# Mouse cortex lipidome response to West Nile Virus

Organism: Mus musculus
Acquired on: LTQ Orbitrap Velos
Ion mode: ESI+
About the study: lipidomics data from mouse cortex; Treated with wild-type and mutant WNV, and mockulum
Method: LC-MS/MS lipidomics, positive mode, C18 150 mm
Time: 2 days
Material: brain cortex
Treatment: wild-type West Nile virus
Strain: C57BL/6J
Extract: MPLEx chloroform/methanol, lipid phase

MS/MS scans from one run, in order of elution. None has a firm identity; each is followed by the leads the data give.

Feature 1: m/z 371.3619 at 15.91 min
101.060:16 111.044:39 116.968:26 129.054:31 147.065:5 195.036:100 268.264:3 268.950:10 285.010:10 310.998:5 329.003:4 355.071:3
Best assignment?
By mass alone: 129.054 C6H9O3+, 111.044 C6H7O2+, 101.060 C5H9O2+. No confident formula. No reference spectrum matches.

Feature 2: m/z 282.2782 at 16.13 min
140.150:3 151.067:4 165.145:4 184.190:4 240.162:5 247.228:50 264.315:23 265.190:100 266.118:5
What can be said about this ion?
Ion formula probably C18H36NO+. Much of the strong signal is not assigned to this ion.

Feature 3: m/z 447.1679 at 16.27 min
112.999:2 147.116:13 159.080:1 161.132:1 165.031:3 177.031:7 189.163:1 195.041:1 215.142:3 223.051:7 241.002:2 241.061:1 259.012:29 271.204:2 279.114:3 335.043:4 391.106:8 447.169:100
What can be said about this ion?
Losses from the precursor: C4H8 to 391.106. By mass alone: 147.116 C11H15+. Formula candidates: C20H33O7P2+, score 0.26. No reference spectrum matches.

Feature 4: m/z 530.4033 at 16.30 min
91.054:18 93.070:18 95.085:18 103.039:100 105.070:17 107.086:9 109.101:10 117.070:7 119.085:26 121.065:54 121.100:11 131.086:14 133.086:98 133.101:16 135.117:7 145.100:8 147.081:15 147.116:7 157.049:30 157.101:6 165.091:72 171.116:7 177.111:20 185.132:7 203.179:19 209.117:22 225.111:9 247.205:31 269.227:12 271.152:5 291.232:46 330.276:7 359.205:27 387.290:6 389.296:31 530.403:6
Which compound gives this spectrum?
Assigned ions: 165.091 C10H13O2+, 103.039 C4H7O3+. Likely formula C29H52O7 ([M+NH4]+, ion C29H56NO7+).
Possible structures for C29H52O7 [M+NH4]+ (probability): CCCCCCCCCc1ccc(OCCOCCOCCOCCOCCOCCOCC)cc1 0.07; CCCCCCCCCCCc1ccc(OCCOCCOCCOCCOCCOCCO)cc1 (in silico) 0.03; CC(C)OCCOCCOCCOCCOCCOCCOc1ccc(C(C)(C)CC(C)(C)C)cc1 (in silico) 0.03; not listed 0.87

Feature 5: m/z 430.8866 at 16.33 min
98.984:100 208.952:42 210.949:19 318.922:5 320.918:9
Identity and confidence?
Likely inorganic or metal-containing ion.

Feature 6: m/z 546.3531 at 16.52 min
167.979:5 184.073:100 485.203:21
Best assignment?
Likely formula C28H52NO7P ([M+H]+, ion C28H53NO7P+). Class: Glycerophospholipids.

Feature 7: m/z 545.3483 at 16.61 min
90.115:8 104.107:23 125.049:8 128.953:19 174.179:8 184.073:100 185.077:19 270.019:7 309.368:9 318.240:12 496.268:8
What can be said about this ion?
Ion formula probably C31H50N2O4P+. This ion alone may not settle the call.

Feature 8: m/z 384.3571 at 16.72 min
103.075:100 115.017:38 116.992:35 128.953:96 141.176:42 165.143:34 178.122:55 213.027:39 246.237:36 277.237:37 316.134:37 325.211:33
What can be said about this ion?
Ion formula probably C22H46N3O2+. This scan alone may not settle the call.

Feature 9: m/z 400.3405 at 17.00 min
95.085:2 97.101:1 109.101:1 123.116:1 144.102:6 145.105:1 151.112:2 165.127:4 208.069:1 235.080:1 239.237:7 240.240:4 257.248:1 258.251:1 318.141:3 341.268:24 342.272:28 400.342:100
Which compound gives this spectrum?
Losses from the precursor: C3H9N to 341.268. The ion is C23H46NO4+. Class: Fatty Acyls.

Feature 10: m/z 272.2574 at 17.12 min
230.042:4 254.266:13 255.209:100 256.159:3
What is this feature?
The ion is C16H34NO2+. Much of the strong signal is not assigned to this ion.

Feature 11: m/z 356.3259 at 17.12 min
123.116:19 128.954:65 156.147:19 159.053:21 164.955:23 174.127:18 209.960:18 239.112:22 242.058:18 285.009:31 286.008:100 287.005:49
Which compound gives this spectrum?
By mass alone: 123.116 C9H15+. No confident formula. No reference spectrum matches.

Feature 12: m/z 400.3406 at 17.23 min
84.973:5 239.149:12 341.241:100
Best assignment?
The ion is C23H46NO4+. Much of the strong signal is not assigned to this ion.

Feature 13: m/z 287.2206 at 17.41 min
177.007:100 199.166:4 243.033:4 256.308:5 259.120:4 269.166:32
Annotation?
Ion formula probably C16H31O4+. This ion alone may not settle the call. Much of the strong signal is not assigned to this ion.

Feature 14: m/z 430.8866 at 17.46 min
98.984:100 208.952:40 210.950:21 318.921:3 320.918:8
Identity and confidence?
Likely inorganic or metal-containing ion.

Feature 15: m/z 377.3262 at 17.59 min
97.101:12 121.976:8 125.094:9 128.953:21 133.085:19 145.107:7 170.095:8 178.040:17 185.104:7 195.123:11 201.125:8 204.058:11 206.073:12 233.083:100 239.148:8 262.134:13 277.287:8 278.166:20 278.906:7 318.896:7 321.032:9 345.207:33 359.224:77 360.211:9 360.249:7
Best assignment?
By mass alone: 145.107 C5H13N4O+, 97.101 C7H13+. No confident formula. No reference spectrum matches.

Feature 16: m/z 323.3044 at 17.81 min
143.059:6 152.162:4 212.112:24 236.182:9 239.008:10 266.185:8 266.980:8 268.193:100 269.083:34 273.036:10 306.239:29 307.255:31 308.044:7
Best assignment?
The ion is C20H39N2O+. This scan alone may not settle the call. Much of the strong signal is not assigned to this ion.
